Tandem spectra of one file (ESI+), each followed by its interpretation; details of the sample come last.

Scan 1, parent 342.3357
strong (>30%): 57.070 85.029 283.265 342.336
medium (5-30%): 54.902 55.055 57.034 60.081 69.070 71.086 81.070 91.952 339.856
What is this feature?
Best ion formula, uncertain: C21H44NO2+. The spectrum may be mixed. Observed at 6.3 min. Collision energy 53.
Annotated peaks: 55.055: C4H7+ | 57.034: C3H5O+ | 57.070: C4H9+ | 60.081: C3H10N+ | 69.070: C5H9+ | 71.086: C5H11+ | 81.070: C6H9+ | 85.029: C4H5O2+ | 283.265: C18H35O2+ (C3H9N lost) | 342.336: C21H44NO2+ precursor
Candidates for C21H44NO2 [M]+, with the chance of each: hexadecanoylcholine, CCCCCCCCCCCCCCCC(=O)OCC[N+](C)(C)C 19% | other 81%

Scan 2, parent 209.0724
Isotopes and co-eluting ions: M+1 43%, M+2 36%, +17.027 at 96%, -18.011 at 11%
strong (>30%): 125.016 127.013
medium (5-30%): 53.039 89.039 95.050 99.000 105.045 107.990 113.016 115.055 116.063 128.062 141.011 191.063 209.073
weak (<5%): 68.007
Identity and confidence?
Precursor loses C5H8 to 141.011. No formula scored well. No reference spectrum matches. Observed at 6.3 min. Collision energy 53.

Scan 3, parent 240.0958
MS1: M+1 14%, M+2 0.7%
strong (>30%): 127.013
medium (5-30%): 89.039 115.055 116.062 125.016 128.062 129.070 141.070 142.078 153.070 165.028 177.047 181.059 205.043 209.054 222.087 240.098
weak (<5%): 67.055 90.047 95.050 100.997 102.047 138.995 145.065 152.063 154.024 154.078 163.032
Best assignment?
Composition C13H17ClNO+; not identified further. The selected precursor is its M+2 isotope peak. Observed at 6.4 min. Collision energy 53.

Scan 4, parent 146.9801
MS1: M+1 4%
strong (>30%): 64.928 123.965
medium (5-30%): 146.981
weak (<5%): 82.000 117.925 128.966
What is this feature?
Reads as inorganic or metal-containing ion. Observed at 6.4 min. Collision energy 53.

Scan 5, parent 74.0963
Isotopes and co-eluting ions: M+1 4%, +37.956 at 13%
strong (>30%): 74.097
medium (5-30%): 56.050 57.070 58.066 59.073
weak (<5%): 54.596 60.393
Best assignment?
Composition C4H12N+; not identified further. Class: Organonitrogen compounds. Observed at 6.4 min. Collision energy 53.
Annotated peaks: 57.070: C4H9+ (NH3 lost) | 58.066: C3H8N+ (CH4 lost) | 74.097: C4H12N+ precursor
Candidates, with the chance of each: Tetramethylammonium, C[N+](C)(C)C as [M]+ 30% | N,N-Dimethylethylamine, CCN(C)C as [M+H]+ 9% | other 61%

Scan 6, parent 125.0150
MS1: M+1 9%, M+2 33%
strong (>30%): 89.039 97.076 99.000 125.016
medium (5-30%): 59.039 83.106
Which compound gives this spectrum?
Composition C7H6Cl+; not identified further. This scan alone may not settle the call. Observed at 6.4 min. Collision energy 53.

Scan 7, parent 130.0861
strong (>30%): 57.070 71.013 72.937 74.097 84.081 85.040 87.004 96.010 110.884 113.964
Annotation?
Composition C6H12NO2+; not identified further. The spectrum may be mixed. Observed at 6.4 min. Collision energy 53.

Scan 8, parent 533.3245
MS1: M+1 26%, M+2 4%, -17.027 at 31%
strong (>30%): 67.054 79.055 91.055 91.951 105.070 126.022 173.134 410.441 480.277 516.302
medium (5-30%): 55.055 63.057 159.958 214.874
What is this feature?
Tentatively Taurocholic acid, CC(CCC(=O)NCCS(=O)(=O)O)C1CCC2C3C(O)CC4CC(O)CCC4(C)C3CC(O)C12C or a related isomer (C26H45NO7S, [M+NH4]+). Class: Steroids and steroid derivatives. Observed at 6.4 min. Collision energy 53.
Annotated peaks: 55.055: C4H7+ | 67.054: C5H7+ | 79.055: C6H7+ | 91.055: C7H7+ | 105.070: C8H9+ | 126.022: C2H8NO3S+ | 159.958: C3N2O4S+• | 516.302: C26H46NO7S+ (NH3 lost)
Candidates for C26H45NO7S [M+NH4]+, with the chance of each: Taurocholic acid, CC(CCC(=O)NCCS(=O)(=O)O)C1CCC2C3C(O)CC4CC(O)CCC4(C)C3CC(O)C12C 14% | CC(CCC(=O)O)C1CCC2C3C(O)CC4CC(NCCS(=O)(=O)O)CCC4(C)C3CC(O)C12C 7% | taurohyocholic acid, CC(CCC(=O)NCCS(=O)(=O)O)C1CCC2C3C(O)C(O)C4CC(O)CCC4(C)C3CCC12C 7% | CC(CC(O)C(=O)NCCS(=O)(=O)O)C1CCC2C3C(O)CC4CC(O)CCC4(C)C3CCC12C 5% | CC(CCC(=O)NCCS(=O)(=O)O)C1C(O)CC2C3C(O)CC4CC(O)CCC4(C)C3CCC21C 5% | other 62%

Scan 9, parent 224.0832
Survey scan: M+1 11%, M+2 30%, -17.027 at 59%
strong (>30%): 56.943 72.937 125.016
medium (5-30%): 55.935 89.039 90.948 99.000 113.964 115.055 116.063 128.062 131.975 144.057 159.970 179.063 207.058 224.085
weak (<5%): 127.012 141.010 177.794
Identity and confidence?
Composition C12H15ClNO+; not identified further. Much of the strong signal is not assigned to this ion. Observed at 6.4 min. Collision energy 53.

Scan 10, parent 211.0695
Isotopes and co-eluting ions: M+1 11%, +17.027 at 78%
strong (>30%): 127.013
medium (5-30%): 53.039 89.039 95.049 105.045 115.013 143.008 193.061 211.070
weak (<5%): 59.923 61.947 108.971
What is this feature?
Composition C12H14ClO+; not identified further. The selected precursor is its M+2 isotope peak. Observed at 6.4 min. Collision energy 53.

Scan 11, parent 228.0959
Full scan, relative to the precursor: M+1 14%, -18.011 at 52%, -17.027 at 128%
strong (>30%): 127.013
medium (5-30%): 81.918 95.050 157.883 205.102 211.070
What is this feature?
Composition C12H17ClNO+; not identified further. The selected precursor is its M+2 isotope peak. Observed at 6.4 min. Collision energy 53.

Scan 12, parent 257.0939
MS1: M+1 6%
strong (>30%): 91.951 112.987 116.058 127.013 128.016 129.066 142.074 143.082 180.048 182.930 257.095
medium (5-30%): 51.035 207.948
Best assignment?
No formula scored well. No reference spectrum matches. Observed at 6.4 min. Collision energy 53.

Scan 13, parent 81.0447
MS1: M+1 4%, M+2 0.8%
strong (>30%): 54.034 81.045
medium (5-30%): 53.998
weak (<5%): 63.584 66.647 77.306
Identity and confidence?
Likely formula C4H4N2 ([M+H]+, ion C4H5N2+). Observed at 6.5 min. Collision energy 53.
Annotated peaks: 54.034: C3H4N+ (HCN lost) | 81.045: C4H5N2+ precursor
Candidates for C4H4N2 [M+H]+, with the chance of each: Pyrimidine, c1cncnc1 29% | Pyridazine, c1ccnnc1 7% | Pyrazine, c1cnccn1 7% | other 57%

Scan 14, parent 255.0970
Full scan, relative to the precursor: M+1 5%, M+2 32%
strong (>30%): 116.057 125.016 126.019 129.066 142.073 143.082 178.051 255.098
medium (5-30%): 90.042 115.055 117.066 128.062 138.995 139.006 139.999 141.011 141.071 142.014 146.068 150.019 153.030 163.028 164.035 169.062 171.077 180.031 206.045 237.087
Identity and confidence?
Composition C13H17ClNO2+; not identified further. The selected precursor is its M+1 isotope peak. Observed at 6.5 min. Collision energy 53.

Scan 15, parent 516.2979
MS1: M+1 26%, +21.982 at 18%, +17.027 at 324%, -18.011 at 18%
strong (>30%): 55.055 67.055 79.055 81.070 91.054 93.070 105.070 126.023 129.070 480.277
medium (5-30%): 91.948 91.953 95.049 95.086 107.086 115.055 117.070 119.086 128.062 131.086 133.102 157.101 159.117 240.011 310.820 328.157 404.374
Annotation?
Composition C26H46NO7S+; not identified further. Class: Steroids and steroid derivatives. Observed at 6.5 min. Collision energy 53.
Annotated peaks: 55.055: C4H7+ | 67.055: C5H7+ | 79.055: C6H7+ | 81.070: C6H9+ | 91.054: C7H7+ | 93.070: C7H9+ | 95.049: C6H7O+ | 95.086: C7H11+ | 105.070: C8H9+ | 107.086: C8H11+ | 115.055: C9H7+ | 117.070: C9H9+ | 119.086: C9H11+ | 126.023: C2H8NO3S+ | 128.062: C10H8+• | 129.070: C10H9+ | 131.086: C10H11+ | 133.102: C10H13+ | 157.101: C12H13+ | 159.117: C12H15+

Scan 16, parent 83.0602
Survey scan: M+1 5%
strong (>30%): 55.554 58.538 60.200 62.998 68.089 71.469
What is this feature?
Composition C4H7N2+; not identified further. This scan alone may not settle the call. Much of the strong signal is not assigned to this ion. Observed at 6.5 min. Collision energy 53.

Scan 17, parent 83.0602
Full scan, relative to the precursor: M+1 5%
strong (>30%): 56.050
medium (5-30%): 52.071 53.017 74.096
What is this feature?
Likely formula C4H6N2 ([M+H]+, ion C4H7N2+). Observed at 6.5 min. Collision energy 53.
Annotated peaks: 56.050: C3H6N+ (HCN lost)
Candidates for C4H6N2 [M+H]+, with the chance of each: Fomepizole, Cc1cn[nH]c1 41% | 1-Methylimidazole, Cn1ccnc1 12% | 4-methylimidazole, Cc1cnc[nH]1 6% | other 41%

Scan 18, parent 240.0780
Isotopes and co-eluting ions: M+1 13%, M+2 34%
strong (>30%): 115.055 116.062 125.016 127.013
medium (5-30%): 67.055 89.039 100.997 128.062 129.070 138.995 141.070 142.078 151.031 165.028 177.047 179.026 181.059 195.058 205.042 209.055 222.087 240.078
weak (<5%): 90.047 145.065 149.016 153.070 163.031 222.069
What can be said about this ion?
Composition C12H15ClNO2+; not identified further. Class: Benzene and substituted derivatives. Observed at 6.5 min. Collision energy 53.
Annotated peaks: 67.055: C5H7+ | 89.039: C7H5+ | 115.055: C9H7+ | 116.062: C9H8+• | 125.016: C7H6Cl+ | 128.062: C10H8+• | 129.070: C10H9+ | 138.995: C7H4ClO+ | 141.070: C11H9+ (CH6ClNO2 lost) | 142.078: C11H10+• | 145.065: C10H9O+ (C2H6ClNO lost) | 149.016: C9H6Cl+ (C3H9NO2 lost) | 151.031: C9H8Cl+ (C3H7NO2 lost) | 153.070: C12H9+ (H6ClNO2 lost) | 163.031: C10H8Cl+ (C2H7NO2 lost) | 177.047: C11H10Cl+ (CH5NO2 lost) | 179.026: C10H8ClO+ (C2H7NO lost) | 195.058: C11H12ClO+ (CH3NO lost) | 205.042: C12H10ClO+ (H2O + NH3 lost) | 222.069: C12H13ClNO+ (H2O lost) | 240.078: C12H15ClNO2+ precursor

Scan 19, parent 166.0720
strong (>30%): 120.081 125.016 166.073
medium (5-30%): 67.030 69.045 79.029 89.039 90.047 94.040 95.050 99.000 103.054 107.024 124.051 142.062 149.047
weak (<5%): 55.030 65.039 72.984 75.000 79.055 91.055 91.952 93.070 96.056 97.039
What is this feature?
Likely formula C6H7N5O ([M+H]+, ion C6H8N5O+). Much of the strong signal is not assigned to this ion. The spectrum may be mixed. Observed at 6.5 min. Collision energy 53.

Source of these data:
Organism or sample type: Rattus norvegicus
Mass spectrometer: Thermo Q Exactive Orbitrap
Treatment: fluoxetine
Time: 3 weeks treatment
Material: serum
Dose: 15 mg/kg/day
Health: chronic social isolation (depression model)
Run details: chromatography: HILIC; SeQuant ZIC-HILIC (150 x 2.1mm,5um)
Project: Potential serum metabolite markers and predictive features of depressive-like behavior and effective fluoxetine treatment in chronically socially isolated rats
